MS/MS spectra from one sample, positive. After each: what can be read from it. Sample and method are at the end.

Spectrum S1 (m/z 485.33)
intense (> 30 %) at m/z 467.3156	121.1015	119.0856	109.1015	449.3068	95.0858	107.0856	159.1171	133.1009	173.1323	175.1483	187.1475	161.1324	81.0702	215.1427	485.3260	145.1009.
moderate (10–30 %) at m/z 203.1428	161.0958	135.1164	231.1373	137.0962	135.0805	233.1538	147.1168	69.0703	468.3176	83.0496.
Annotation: Low-mass fragments fit 173.1323 C13H17+, 161.1324 C12H17+, 159.1171 C12H15+, 145.1009 C11H13+, 137.0962 C9H13O+, 119.0856 C9H11+, 109.1015 C8H13+, 107.0856 C8H11+, 95.0858 C7H11+, 83.0496 C5H7O+, 81.0702 C6H9+, 69.0703 C5H9+. RT 277 s.

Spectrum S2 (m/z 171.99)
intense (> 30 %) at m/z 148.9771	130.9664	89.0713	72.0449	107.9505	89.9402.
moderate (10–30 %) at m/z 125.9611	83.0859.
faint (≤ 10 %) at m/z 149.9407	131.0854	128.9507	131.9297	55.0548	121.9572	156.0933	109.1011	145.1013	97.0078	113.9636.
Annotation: Reads as inorganic or metal-containing ion. RT 278 s.

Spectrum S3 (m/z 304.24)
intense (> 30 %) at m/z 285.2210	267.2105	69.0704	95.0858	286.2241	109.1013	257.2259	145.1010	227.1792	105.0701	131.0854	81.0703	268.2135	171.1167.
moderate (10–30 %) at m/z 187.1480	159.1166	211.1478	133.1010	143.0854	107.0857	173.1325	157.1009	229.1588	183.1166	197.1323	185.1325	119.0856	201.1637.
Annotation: Low-mass fragments fit 173.1325 C13H17+, 171.1167 C13H15+, 159.1166 C12H15+, 157.1009 C12H13+, 145.1010 C11H13+, 143.0854 C11H11+, 131.0854 C10H11+, 119.0856 C9H11+, 109.1013 C8H13+, 107.0857 C8H11+, 105.0701 C8H9+, 95.0858 C7H11+, 81.0703 C6H9+, 69.0704 C5H9+. RT 281 s.

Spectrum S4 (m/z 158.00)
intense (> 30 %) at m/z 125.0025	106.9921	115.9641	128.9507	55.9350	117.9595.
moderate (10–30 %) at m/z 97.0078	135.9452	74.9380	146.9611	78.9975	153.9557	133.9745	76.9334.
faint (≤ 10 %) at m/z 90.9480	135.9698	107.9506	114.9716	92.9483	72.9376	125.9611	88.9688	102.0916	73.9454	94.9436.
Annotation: Reads as inorganic or metal-containing ion. RT 281 s.

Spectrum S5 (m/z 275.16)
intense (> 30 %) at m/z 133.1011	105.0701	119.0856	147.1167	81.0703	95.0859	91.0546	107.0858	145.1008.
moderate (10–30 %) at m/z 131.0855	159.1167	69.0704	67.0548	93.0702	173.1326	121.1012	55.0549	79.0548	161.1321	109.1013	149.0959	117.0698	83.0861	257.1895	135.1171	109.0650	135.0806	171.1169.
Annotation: Low-mass fragments fit 161.1321 C12H17+, 135.0806 C9H11O+, 119.0856 C9H11+, 109.1013 C8H13+, 109.0650 C7H9O+, 107.0858 C8H11+, 105.0701 C8H9+, 95.0859 C7H11+, 93.0702 C7H9+, 83.0861 C6H11+, 81.0703 C6H9+, 79.0548 C6H7+, 69.0704 C5H9+, 67.0548 C5H7+, 55.0549 C4H7+. RT 282 s.

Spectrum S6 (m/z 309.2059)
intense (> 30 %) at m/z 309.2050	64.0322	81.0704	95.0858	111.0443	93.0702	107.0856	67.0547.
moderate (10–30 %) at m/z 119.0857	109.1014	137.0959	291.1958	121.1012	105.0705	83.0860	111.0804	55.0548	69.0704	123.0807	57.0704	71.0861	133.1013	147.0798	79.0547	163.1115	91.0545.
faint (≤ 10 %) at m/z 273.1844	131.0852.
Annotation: Low-mass fragments fit 131.0852 C10H11+, 123.0807 C8H11O+, 119.0857 C9H11+, 111.0804 C7H11O+, 111.0443 C6H7O2+, 109.1014 C8H13+, 107.0856 C8H11+, 105.0705 C8H9+, 95.0858 C7H11+, 93.0702 C7H9+, 91.0545 C7H7+, 83.0860 C6H11+, 81.0704 C6H9+, 79.0547 C6H7+, 71.0861 C5H11+, 69.0704 C5H9+, 67.0547 C5H7+, 57.0704 C4H9+, 55.0548 C4H7+. RT 285 s.

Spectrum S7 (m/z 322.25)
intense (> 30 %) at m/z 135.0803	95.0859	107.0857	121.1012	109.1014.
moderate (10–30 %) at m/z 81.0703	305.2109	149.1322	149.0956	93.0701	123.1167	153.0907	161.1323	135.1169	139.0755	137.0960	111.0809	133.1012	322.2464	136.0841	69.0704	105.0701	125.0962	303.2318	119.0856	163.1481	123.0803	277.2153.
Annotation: Low-mass fragments fit 163.1481 C12H19+, 161.1323 C12H17+, 149.1322 C11H17+, 125.0962 C8H13O+, 119.0856 C9H11+, 111.0809 C7H11O+, 109.1014 C8H13+, 107.0857 C8H11+, 105.0701 C8H9+, 95.0859 C7H11+, 93.0701 C7H9+, 81.0703 C6H9+, 69.0704 C5H9+. RT 287 s.

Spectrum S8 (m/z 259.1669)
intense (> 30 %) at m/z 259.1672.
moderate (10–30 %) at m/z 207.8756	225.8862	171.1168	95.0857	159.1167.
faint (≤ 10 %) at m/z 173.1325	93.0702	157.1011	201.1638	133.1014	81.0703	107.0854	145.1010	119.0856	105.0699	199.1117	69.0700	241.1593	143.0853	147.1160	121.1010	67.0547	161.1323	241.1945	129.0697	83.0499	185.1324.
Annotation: Low-mass fragments fit 161.1323 C12H17+, 119.0856 C9H11+, 107.0854 C8H11+, 105.0699 C8H9+, 95.0857 C7H11+, 93.0702 C7H9+, 83.0499 C5H7O+, 81.0703 C6H9+, 69.0700 C5H9+, 67.0547 C5H7+. RT 287 s.

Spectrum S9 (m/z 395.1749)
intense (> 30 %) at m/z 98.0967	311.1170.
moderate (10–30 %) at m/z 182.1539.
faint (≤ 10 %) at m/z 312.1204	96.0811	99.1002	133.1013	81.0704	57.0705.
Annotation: Low-mass fragments fit 98.0967 C6H12N+. RT 288 s.

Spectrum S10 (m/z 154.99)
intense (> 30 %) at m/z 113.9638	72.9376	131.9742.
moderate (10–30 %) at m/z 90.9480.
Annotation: Reads as inorganic or metal-containing ion. RT 288 s.

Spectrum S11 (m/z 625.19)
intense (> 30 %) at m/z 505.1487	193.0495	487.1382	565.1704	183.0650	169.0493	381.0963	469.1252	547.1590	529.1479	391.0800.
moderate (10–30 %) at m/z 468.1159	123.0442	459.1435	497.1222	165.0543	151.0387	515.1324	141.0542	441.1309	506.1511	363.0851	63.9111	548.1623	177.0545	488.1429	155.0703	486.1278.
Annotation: Low-mass fragments fit 123.0442 C7H7O2+. RT 289 s.

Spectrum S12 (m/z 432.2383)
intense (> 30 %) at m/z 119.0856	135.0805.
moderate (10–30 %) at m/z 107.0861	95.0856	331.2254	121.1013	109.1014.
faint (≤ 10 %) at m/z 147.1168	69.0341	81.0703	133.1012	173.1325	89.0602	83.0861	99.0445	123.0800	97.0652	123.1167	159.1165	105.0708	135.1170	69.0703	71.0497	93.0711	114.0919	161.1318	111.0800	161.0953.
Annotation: Low-mass fragments fit 173.1325 C13H17+, 119.0856 C9H11+, 109.1014 C8H13+, 107.0861 C8H11+, 99.0445 C5H7O2+, 95.0856 C7H11+, 89.0602 C4H9O2+, 83.0861 C6H11+, 81.0703 C6H9+, 69.0341 C4H5O+. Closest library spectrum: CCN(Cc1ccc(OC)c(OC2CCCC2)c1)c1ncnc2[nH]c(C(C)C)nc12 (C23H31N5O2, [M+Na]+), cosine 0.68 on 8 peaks; too weak to name it. RT 293 s.

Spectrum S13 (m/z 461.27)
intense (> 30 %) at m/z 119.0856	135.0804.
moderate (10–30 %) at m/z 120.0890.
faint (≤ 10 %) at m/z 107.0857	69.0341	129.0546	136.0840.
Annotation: Low-mass fragments fit 119.0856 C9H11+, 107.0857 C8H11+, 69.0341 C4H5O+. RT 293 s.

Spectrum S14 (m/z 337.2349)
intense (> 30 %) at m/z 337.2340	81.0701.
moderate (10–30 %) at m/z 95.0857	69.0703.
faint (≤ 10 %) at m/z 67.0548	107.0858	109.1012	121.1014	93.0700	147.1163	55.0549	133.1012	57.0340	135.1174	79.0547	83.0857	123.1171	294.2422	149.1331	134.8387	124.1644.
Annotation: Low-mass fragments fit 109.1012 C8H13+, 107.0858 C8H11+, 95.0857 C7H11+, 93.0700 C7H9+, 83.0857 C6H11+, 81.0701 C6H9+, 79.0547 C6H7+, 69.0703 C5H9+, 67.0548 C5H7+, 57.0340 C3H5O+, 55.0549 C4H7+. RT 296 s.

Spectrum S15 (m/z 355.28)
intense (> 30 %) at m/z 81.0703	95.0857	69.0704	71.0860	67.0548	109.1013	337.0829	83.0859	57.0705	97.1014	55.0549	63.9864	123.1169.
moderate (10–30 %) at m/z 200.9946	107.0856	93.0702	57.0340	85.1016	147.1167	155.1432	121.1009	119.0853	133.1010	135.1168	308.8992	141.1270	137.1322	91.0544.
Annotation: Low-mass fragments fit 155.1432 C10H19O+, 137.1322 C10H17+, 119.0853 C9H11+, 109.1013 C8H13+, 107.0856 C8H11+, 97.1014 C7H13+, 95.0857 C7H11+, 93.0702 C7H9+, 91.0544 C7H7+, 85.1016 C6H13+, 83.0859 C6H11+, 81.0703 C6H9+, 71.0860 C5H11+, 69.0704 C5H9+, 67.0548 C5H7+, 57.0705 C4H9+, 57.0340 C3H5O+, 55.0549 C4H7+. RT 296 s.

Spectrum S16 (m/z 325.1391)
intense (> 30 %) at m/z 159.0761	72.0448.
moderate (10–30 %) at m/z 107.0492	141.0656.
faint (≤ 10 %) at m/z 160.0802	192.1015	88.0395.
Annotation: Low-mass fragments fit 159.0761 C6H11N2O3+, 141.0656 C6H9N2O2+, 107.0492 C7H7O+, 72.0448 C3H6NO+. RT 296 s.

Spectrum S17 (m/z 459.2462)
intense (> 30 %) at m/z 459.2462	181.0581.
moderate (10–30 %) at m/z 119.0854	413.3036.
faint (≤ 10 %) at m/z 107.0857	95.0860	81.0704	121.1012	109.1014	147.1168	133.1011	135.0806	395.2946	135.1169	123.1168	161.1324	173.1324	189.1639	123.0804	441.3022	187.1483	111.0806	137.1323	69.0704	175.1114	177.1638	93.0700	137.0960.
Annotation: Low-mass fragments fit 173.1324 C13H17+, 161.1324 C12H17+, 137.1323 C10H17+, 135.0806 C9H11O+, 119.0854 C9H11+, 111.0806 C7H11O+, 109.1014 C8H13+, 107.0857 C8H11+, 95.0860 C7H11+, 93.0700 C7H9+, 81.0704 C6H9+, 69.0704 C5H9+. RT 297 s.

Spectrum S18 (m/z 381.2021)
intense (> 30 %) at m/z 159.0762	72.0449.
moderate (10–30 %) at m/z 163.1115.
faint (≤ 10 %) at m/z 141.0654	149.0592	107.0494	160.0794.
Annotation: Low-mass fragments fit 159.0762 C6H11N2O3+, 141.0654 C6H9N2O2+, 107.0494 C7H7O+, 72.0449 C3H6NO+. RT 297 s.

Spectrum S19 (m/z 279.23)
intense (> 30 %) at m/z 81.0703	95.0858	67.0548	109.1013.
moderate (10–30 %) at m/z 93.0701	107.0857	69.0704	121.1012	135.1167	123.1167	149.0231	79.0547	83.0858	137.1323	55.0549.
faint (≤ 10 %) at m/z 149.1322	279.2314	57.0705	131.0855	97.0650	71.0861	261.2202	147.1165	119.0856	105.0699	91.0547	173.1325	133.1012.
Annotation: Low-mass fragments fit 149.1322 C11H17+, 137.1323 C10H17+, 119.0856 C9H11+, 109.1013 C8H13+, 107.0857 C8H11+, 105.0699 C8H9+, 83.0858 C6H11+, 79.0547 C6H7+, 71.0861 C5H11+, 69.0704 C5H9+, 67.0548 C5H7+, 57.0705 C4H9+, 55.0549 C4H7+. RT 298 s.

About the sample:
Sample origin: Euphorbiaceae
MS platform: Q-Exactive Plus
Preparation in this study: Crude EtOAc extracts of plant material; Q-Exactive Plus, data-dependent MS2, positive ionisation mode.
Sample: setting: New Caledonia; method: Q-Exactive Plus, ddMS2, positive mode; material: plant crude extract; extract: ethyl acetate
Dataset: New Caledonian Euphorbiaceae part1
